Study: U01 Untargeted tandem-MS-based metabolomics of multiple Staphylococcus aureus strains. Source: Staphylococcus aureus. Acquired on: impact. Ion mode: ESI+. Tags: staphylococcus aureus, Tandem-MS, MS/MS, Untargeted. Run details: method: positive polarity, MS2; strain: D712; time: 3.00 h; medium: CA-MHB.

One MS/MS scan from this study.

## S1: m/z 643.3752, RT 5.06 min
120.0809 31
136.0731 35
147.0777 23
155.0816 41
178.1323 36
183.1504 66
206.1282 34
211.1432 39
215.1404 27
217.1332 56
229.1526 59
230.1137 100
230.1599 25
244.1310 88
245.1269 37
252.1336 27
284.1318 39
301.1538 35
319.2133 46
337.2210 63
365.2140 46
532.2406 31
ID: Ion formula probably C33H51N6O7+. A better scan would help confirm this. (p = 0.65).
Candidates for C33H50N6O7 [M+H]+, with the chance of each: CCC(C)C(NC(=O)C1CCCN1C(=O)C(Cc1ccccc1)NC(=O)C1CCCN1C(=O)CN)C(=O)NC(CC(C)C)C(=O)O: 6%; CCC(C)C(NC(=O)C(NC(=O)C1CCCN1C(=O)C(Cc1ccccc1)NC(=O)C1CCCN1C(=O)CN)C(C)CC)C(=O)O: 5%; something else: 89%
Assigned peaks: 301.1538: C17H21N2O3+; 252.1336: C12H18N3O3+; 245.1269: C14H17N2O2+; 244.1310: C15H18NO2+; 230.1599: C9H20N5O2+; 229.1526: C11H21N2O3+; 217.1332: C13H17N2O+; 211.1432: C11H19N2O2+; 206.1282: C11H16N3O+; 178.1323: C10H16N3+; 155.0816: C7H11N2O2+; 120.0809: C8H10N+
